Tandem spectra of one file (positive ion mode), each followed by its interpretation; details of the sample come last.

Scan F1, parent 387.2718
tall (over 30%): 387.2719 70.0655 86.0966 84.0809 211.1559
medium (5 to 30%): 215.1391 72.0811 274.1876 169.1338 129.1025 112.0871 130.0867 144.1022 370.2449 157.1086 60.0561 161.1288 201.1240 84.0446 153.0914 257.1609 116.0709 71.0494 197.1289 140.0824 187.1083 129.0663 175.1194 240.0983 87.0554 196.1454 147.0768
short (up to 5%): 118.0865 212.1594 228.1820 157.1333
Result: [M+H]+ of C17H34N6O4; a weak lead is isoleucylvalylarginine, CCC(C)C(N)C(=O)NC(C(=O)NC(CCCN=C(N)N)C(=O)O)C(C)C or something close to it. Retention 0.7 min.
Annotated peaks: 70.0655: C4H8N+; 71.0494: C4H7O+; 72.0811: C4H10N+; 84.0446: C4H6NO+; 84.0809: C5H10N+; 86.0966: C5H12N+; 87.0554: C3H7N2O+; 112.0871: C5H10N3+; 116.0709: C5H10NO2+; 118.0865: C5H12NO2+; 129.0663: C5H9N2O2+; 129.1025: C6H13N2O+; 130.0867: C6H12NO2+; 140.0824: C6H10N3O+; 144.1022: C7H14NO2+; 147.0768: C5H11N2O3+; 153.0914: C9H13O2+; 157.1086: C6H13N4O+; 157.1333: C8H17N2O+; 161.1288: C7H17N2O2+; 169.1338: C9H17N2O+; 175.1194: C6H15N4O2+; 187.1083: C8H15N2O3+; 196.1454: C10H18N3O+; 197.1289: C10H17N2O2+; 201.1240: C9H17N2O3+; 211.1559: C10H19N4O+; 215.1391: C10H19N2O3+; 228.1820: C10H22N5O+; 257.1609: C11H21N4O3+; 274.1876: C11H24N5O3+; 370.2449: C17H32N5O4+ (NH3 lost); 387.2719: C17H35N6O4+ precursor

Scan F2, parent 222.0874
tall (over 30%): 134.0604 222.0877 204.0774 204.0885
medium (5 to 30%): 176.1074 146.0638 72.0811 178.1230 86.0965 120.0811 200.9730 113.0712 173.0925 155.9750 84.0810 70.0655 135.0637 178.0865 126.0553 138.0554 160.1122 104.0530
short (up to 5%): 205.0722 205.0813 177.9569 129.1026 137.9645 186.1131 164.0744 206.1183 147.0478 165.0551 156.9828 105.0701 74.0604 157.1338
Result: Tentative composition C10H12N3O3+. Retention 0.8 min.
Annotated peaks: 70.0655: C4H8N+; 113.0712: C5H9N2O+; 120.0811: C8H10N+; 126.0553: C6H8NO2+ (C4H4N2O lost); 134.0604: C8H8NO+ (C2H4N2O2 lost); 138.0554: C7H8NO2+ (C3H4N2O lost); 204.0774: C10H10N3O2+ (H2O lost); 222.0877: C10H12N3O3+ precursor
Chance of each structure for C10H11N3O3 [M+H]+: phorbatopsin B, NC1=NC(=O)C(C(O)c2ccc(O)cc2)N1, p=10%; other, p=90%

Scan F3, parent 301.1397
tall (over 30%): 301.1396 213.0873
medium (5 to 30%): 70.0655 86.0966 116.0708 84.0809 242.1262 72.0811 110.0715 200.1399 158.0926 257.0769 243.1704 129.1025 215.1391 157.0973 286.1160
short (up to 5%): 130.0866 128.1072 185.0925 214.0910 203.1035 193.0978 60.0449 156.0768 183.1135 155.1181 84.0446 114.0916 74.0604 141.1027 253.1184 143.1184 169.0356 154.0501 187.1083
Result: Tentative composition C13H21N2O6+. This ion alone may not settle the call. Retention 0.4 min.
Annotated peaks: 60.0449: C2H6NO+; 70.0655: C4H8N+; 72.0811: C4H10N+; 74.0604: C3H8NO+; 84.0446: C4H6NO+; 84.0809: C5H10N+; 86.0966: C5H12N+; 114.0916: C6H12NO+; 116.0708: C5H10NO2+; 128.1072: C7H14NO+; 129.1025: C6H13N2O+; 130.0866: C6H12NO2+; 141.1027: C7H13N2O+; 143.1184: C7H15N2O+; 154.0501: C7H8NO3+; 155.1181: C8H15N2O+; 157.0973: C7H13N2O2+; 183.1135: C9H15N2O2+; 185.0925: C8H13N2O3+; 187.1083: C8H15N2O3+; 193.0978: C10H13N2O2+; 203.1035: C8H15N2O4+ (C5H6O2 lost); 213.0873: C9H13N2O4+ (C4H8O2 lost); 215.1391: C10H19N2O3+ (C3H2O3 lost); 242.1262: C11H18N2O4+•; 253.1184: C12H17N2O4+ (CH4O2 lost); 257.0769: C10H13N2O6+ (C3H8 lost); 286.1160: C12H18N2O6+•; 301.1396: C13H21N2O6+ precursor

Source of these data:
Source: Homo sapiens
Instrument: Q Exactive
Preparation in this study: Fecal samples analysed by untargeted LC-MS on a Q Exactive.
Material: feces
Clinical group: inflammatory bowel disease
Title: IBD Stool Samples Metabolomics
Tags: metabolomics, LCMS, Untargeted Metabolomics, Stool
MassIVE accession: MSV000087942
